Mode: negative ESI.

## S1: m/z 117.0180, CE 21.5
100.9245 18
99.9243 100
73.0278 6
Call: Likely inorganic or metal-containing ion. Confidence 0.80. The spectrum may be mixed. Retention time: 41.0 min.

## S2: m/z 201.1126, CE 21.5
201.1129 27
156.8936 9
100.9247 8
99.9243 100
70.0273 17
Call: Likely inorganic or metal-containing ion. This scan alone may not settle the call. Confidence 0.78. The spectrum may be mixed. Retention time: 40.9 min.

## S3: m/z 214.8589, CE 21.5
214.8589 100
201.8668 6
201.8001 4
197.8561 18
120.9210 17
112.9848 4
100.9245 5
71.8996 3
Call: Likely inorganic or metal-containing ion. Confidence 0.80. The spectrum may be mixed. Retention time: 41.0 min.

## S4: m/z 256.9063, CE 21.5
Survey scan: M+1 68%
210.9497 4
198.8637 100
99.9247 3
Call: Likely inorganic or metal-containing ion. This scan alone may not settle the call. Confidence 0.78. Retention time: 40.9 min.

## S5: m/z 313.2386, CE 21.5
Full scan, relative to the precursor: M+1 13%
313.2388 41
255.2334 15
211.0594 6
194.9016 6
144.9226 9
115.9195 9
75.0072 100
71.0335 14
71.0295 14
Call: C18H33O4-; most likely C18H34O4 as [M-H]-. No structure assigned. Some main peaks are unassigned, so the spectrum may be mixed. Retention time: 41.0 min.

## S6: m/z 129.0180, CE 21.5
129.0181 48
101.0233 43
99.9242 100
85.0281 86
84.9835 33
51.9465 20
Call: Likely inorganic or metal-containing ion. Confidence 0.80. The spectrum may be mixed. Retention time: 41.0 min.

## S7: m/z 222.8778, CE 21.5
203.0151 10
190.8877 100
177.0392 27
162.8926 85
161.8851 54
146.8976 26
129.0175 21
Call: Likely inorganic or metal-containing ion. Confidence 0.80. Retention time: 40.9 min.

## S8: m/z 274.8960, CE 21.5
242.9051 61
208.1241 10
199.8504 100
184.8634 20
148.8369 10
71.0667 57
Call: Likely inorganic or metal-containing ion. This scan alone may not settle the call. Confidence 0.78. Retention time: 41.0 min.

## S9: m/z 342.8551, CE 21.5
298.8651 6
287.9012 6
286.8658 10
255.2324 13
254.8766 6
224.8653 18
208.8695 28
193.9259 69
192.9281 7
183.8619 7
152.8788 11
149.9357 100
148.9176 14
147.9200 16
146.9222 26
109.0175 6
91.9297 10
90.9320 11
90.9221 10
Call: Likely inorganic or metal-containing ion. Confidence 0.80. Retention time: 41.0 min.

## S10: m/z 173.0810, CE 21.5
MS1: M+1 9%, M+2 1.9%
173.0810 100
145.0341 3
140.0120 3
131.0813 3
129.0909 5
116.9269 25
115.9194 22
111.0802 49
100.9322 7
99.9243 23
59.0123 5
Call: Likely inorganic or metal-containing ion. This scan alone may not settle the call. Confidence 0.78. Retention time: 40.9 min.

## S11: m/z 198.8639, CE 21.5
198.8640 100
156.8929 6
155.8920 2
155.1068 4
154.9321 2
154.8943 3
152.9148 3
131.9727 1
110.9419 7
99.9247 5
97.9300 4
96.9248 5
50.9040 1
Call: Likely inorganic or metal-containing ion. Confidence 0.80. The spectrum may be mixed. Retention time: 41.0 min.

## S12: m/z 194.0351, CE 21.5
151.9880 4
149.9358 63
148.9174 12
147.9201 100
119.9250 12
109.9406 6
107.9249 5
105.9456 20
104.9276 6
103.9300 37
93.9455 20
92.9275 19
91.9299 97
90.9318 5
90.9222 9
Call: Likely inorganic or metal-containing ion. Confidence 0.80. The spectrum may be mixed. Retention time: 41.0 min.

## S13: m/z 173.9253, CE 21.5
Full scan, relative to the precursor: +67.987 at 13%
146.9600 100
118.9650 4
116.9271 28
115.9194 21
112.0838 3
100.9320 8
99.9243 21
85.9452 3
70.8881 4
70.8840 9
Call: Likely inorganic or metal-containing ion. Confidence 0.80. Retention time: 41.0 min.

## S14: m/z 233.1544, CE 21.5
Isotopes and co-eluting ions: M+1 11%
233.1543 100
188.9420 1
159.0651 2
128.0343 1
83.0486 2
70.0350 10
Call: Ion formula probably C15H21O2-. This scan alone may not settle the call. Retention time: 40.9 min.

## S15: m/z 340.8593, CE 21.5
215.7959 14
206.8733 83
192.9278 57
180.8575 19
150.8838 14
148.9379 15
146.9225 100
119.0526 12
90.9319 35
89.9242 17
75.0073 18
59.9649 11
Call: Likely inorganic or metal-containing ion. Confidence 0.80. Retention time: 40.9 min.

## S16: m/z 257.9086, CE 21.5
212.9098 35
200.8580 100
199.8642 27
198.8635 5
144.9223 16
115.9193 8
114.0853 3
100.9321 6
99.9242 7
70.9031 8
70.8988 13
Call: Likely inorganic or metal-containing ion. Confidence 0.80. Retention time: 40.9 min.

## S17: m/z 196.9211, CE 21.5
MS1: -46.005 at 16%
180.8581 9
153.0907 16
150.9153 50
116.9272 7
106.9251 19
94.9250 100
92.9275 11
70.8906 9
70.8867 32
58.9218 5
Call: Likely inorganic or metal-containing ion. This scan alone may not settle the call. Confidence 0.78. Retention time: 41.0 min.

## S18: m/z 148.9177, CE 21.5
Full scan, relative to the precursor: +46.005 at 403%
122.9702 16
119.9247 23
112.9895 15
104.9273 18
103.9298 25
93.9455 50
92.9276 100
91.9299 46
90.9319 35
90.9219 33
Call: Likely inorganic or metal-containing ion. Confidence 0.80. Retention time: 40.9 min.

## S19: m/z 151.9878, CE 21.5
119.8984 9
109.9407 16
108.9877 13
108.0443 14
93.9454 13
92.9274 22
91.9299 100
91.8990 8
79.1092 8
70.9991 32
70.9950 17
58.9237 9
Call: Likely inorganic or metal-containing ion. Confidence 0.80. Retention time: 41.0 min.

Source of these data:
Sample origin: Solanum lycopersicum
MS platform: Thermo Q Exactive Plus Orbitrap
Method: C30 reversed phase, negative mode
Material: roots
Treatment: hypoxia (48 h waterlogging)
Extract: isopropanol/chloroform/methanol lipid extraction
Strain: Moneymaker
Title: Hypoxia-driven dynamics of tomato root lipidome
